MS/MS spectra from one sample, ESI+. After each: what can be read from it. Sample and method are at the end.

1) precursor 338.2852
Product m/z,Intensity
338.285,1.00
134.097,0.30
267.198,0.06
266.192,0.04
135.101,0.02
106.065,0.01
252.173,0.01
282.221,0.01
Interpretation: Likely CC(C)(C)CC(C)(C)c1ccc(Nc2ccc(C(C)(C)C)cc2)cc1 (C24H35N, [M+H]+). RT 588 s.
Annotated peaks: 338.285 = C24H36N+ (precursor); 267.198 = C19H25N+•; 266.192 = C19H24N+ (loss of C5H12); 134.097 = C9H12N+
Possible structures for C24H35N [M+H]+ (probability): 0.75 CC(C)(C)CC(C)(C)c1ccc(Nc2ccc(C(C)(C)C)cc2)cc1; 0.25 something else

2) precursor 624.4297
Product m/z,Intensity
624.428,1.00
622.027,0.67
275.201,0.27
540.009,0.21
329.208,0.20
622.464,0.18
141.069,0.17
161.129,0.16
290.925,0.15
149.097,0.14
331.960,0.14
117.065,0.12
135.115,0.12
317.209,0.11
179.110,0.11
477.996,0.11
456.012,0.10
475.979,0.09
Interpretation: Fragments with one fitting formula: 149.097 C10H13O+, 141.069 C11H9+, 117.065 C4H9N2O2+. RT 591 s.

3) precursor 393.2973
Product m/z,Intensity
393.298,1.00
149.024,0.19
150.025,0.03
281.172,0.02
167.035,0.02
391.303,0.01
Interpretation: C22H42NaO4+; most likely C22H42O4 as [M+Na]+. No structure assigned. RT 595 s.

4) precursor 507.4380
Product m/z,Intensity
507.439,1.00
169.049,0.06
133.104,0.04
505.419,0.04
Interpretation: Tentative composition C30H60NaO4+. RT 601 s.

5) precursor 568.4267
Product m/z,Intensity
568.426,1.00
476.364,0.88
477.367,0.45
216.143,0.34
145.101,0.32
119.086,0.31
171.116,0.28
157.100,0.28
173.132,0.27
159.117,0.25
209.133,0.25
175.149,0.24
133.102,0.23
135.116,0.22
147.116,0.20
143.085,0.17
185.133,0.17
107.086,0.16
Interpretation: Fragments with one fitting formula: 173.132 C13H17+, 171.116 C13H15+, 159.117 C12H15+, 145.101 C11H13+, 143.085 C11H11+, 135.116 C10H15+, 133.102 C10H13+, 119.086 C9H11+, 107.086 C8H11+. RT 603 s.

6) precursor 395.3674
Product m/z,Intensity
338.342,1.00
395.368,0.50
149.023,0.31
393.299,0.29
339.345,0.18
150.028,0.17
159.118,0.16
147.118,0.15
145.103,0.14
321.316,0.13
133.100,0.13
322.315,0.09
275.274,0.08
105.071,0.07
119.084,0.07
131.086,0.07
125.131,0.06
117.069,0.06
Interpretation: Tentative composition C29H47+. This scan alone may not settle the call. Much of the strong signal is not assigned to this ion. RT 603 s.

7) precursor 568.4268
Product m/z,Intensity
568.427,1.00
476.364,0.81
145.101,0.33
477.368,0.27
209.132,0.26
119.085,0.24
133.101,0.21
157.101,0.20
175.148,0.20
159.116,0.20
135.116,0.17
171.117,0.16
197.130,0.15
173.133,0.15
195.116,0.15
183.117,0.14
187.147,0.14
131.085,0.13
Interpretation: Fragments with one fitting formula: 173.133 C13H17+, 171.117 C13H15+, 159.116 C12H15+, 157.101 C12H13+, 145.101 C11H13+, 133.101 C10H13+, 119.085 C9H11+. RT 604 s.

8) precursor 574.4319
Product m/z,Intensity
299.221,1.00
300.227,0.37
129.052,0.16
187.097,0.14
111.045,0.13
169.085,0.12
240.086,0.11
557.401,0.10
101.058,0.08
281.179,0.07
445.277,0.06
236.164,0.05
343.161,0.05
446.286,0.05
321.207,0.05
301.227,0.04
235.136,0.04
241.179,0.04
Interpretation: C31H60NO8+; most likely C31H56O8 as [M+NH4]+. No structure assigned. RT 612 s.
Annotated peaks: 557.401 = C31H57O8+ (loss of NH3); 445.277 = C23H41O8+ (loss of C8H19N); 299.221 = C17H31O4+; 241.179 = C14H25O3+; 240.086 = C11H14NO5+; 236.164 = C14H22NO2+; 187.097 = C9H15O4+; 169.085 = C9H13O3+; 111.045 = C6H7O2+

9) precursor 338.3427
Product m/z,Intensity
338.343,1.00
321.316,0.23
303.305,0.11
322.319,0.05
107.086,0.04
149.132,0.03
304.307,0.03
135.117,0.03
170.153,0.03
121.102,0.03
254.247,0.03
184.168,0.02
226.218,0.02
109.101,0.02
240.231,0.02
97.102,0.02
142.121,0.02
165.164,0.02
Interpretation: A weak lead: FA 22:1 amide, C22H43NO, [M+H]+. RT 619 s.
Annotated peaks: 338.343 = C22H44NO+ (precursor); 321.316 = C22H41O+ (loss of NH3); 303.305 = C22H39+ (loss of H2O + NH3); 254.247 = C16H32NO+ (loss of C6H12); 240.231 = C15H30NO+ (loss of C7H14); 226.218 = C14H28NO+ (loss of C8H16); 170.153 = C10H20NO+ (loss of C12H24); 165.164 = C12H21+ (loss of C10H23NO); 149.132 = C11H17+ (loss of C11H27NO); 135.117 = C10H15+; 121.102 = C9H13+; 109.101 = C8H13+; 107.086 = C8H11+; 97.102 = C7H13+

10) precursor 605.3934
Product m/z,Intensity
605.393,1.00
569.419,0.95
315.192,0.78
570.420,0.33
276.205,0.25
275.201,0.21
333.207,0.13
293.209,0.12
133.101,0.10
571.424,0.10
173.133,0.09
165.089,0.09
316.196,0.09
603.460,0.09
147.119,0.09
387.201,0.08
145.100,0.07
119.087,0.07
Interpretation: Losses from the precursor: HCl to 569.419. Fragments with one fitting formula: 173.133 C13H17+, 133.101 C10H13+. RT 621 s.

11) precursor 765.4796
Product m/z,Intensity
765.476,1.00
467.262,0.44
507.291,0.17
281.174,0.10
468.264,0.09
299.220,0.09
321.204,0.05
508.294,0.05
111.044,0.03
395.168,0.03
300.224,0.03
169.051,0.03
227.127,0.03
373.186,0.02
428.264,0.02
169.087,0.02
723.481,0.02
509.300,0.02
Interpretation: C40H70NaO12+; most likely C40H70O12 as [M+Na]+. No structure assigned. RT 622 s.
Annotated peaks: 765.476 = C40H70NaO12+ (precursor); 507.291 = C26H44NaO8+; 373.186 = C18H29O8+; 169.087 = C9H13O3+; 169.051 = C8H9O4+; 111.044 = C6H7O2+

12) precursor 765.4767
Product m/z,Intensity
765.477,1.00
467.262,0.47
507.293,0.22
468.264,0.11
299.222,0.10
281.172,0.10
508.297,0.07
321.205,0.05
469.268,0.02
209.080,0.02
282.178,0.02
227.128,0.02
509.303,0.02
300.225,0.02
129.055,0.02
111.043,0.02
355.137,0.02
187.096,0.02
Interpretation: C40H70NaO12+; most likely C40H70O12 as [M+Na]+. No structure assigned. RT 622 s.
Annotated peaks: 765.477 = C40H70NaO12+ (precursor); 299.222 = C17H31O4+; 281.172 = C14H26NaO4+; 227.128 = C12H19O4+; 209.080 = C11H13O4+

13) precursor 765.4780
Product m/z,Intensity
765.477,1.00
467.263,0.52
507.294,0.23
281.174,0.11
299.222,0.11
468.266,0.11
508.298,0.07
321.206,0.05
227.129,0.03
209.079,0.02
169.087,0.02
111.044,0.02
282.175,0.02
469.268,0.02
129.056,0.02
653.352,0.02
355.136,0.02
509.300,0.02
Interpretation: C40H70NaO12+; most likely C40H70O12 as [M+Na]+. No structure assigned. RT 623 s.
Annotated peaks: 765.477 = C40H70NaO12+ (precursor); 321.206 = C19H29O4+; 299.222 = C17H31O4+; 227.129 = C12H19O4+; 209.079 = C9H14NaO4+; 169.087 = C9H13O3+; 111.044 = C6H7O2+

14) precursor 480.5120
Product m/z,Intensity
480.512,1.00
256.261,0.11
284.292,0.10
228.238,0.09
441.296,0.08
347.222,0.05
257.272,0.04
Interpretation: Ion formula C32H66NO+; adduct and structure open. This scan alone may not settle the call. RT 631 s.

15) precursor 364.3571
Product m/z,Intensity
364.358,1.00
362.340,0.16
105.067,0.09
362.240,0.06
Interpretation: Tentative composition C24H46NO+. This scan alone may not settle the call. RT 635 s.

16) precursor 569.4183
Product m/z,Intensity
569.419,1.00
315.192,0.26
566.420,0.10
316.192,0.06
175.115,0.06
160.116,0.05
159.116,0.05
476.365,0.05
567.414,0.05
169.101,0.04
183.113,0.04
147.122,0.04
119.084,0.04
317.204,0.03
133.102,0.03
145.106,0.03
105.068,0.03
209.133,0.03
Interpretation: Tentative composition C34H58NaO5+. Another ion of the same compound would help confirm this. RT 642 s.

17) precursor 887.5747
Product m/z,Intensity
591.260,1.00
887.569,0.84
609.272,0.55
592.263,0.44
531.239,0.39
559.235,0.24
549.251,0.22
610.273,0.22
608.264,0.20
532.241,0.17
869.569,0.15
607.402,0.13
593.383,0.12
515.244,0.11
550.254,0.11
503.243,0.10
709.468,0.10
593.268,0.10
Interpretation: Tentative composition C55H75N4O6+. This scan alone may not settle the call. RT 650 s.
Annotated peaks: 887.569 = C55H75N4O6+ (precursor); 609.272 = C35H37N4O6+; 608.264 = C35H36N4O6+•; 591.260 = C35H35N4O5+; 559.235 = C34H31N4O4+; 549.251 = C33H33N4O4+; 531.239 = C33H31N4O3+
Possible structures for C55H74N4O6 [M+H]+ (probability): 0.13 Bacteriochlorophyll B, CC=C1c2cc3[nH]c4c(c3C)C(=O)C(C(=O)OC)c4c3nc(cc4[nH]c(cc(n2)C1C)c(C(C)=O)c4C)C(C)C3CCC(=O)OCC=C(C)CCCC(C)CCCC(C)CCCC(C)C; 0.87 something else

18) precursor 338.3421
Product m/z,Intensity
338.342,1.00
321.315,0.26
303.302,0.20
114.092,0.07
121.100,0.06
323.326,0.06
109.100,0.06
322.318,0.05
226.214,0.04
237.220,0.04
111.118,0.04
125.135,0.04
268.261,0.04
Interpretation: Losses from the precursor: NH3 to 321.315. Fragments with one fitting formula: 114.092 C6H12NO+, 109.100 C8H13+. RT 651 s.

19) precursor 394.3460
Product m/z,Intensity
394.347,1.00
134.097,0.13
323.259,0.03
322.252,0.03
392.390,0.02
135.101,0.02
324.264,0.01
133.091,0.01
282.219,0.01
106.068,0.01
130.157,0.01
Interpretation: [M+H]+ of C28H43N; best candidate, uncertain: DODPA, CC(C)(C)CC(C)(C)c1ccc(Nc2ccc(C(C)(C)CC(C)(C)C)cc2)cc1. RT 657 s.
Annotated peaks: 394.347 = C28H44N+ (precursor); 323.259 = C23H33N+•; 322.252 = C23H32N+ (loss of C5H12); 134.097 = C9H12N+
Possible structures for C28H43N [M+H]+ (probability): 0.70 DODPA, CC(C)(C)CC(C)(C)c1ccc(Nc2ccc(C(C)(C)CC(C)(C)C)cc2)cc1; 0.12 CCCCCC(C)(C)c1ccc(Nc2ccc(C(C)(C)CCCCC)cc2)cc1; 0.04 CCC(C)(C)C(C)(C)c1ccc(Nc2ccc(C(C)(C)C(C)(C)CC)cc2)cc1; 0.14 something else

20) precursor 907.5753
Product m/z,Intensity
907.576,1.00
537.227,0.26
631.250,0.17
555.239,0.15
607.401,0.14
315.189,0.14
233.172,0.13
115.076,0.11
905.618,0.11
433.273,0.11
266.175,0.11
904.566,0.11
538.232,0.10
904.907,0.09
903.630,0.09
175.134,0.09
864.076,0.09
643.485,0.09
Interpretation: Fragments with one fitting formula: 115.076 C6H11O2+. RT 668 s.

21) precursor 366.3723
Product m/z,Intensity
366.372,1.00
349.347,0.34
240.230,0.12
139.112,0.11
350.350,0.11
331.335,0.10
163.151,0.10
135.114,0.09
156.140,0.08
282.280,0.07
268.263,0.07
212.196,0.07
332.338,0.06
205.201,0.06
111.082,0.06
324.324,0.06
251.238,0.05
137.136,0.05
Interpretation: Probably FA 24:1 amide, C24H47NO, as [M+H]+. RT 669 s.

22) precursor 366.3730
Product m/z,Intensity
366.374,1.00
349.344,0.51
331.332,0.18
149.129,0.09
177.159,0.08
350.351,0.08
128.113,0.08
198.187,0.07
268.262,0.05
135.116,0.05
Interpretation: Ion formula C24H48NO+; adduct and structure open. This scan alone may not settle the call. RT 670 s.

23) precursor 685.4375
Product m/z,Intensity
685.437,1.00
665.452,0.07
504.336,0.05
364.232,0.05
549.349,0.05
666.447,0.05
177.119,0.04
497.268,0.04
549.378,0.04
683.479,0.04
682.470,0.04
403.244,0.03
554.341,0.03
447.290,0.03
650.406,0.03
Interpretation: Tentative composition C42H63NaO4P+. Another ion of the same compound would help confirm this. RT 672 s.

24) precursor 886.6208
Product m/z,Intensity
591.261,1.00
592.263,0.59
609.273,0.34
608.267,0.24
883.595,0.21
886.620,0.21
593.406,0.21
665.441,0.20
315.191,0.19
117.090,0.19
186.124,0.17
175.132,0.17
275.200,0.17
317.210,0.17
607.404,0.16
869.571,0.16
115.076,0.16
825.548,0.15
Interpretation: Fragments with one fitting formula: 115.076 C6H11O2+. RT 676 s.

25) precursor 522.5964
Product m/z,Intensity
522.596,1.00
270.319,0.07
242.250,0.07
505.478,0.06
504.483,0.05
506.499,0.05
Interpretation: Tentative composition C36H76N+. RT 692 s.

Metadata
Organism: Cyanobacteria
MS platform: maXis
Title: Cyanobacteria Plate 32 33 34
Repository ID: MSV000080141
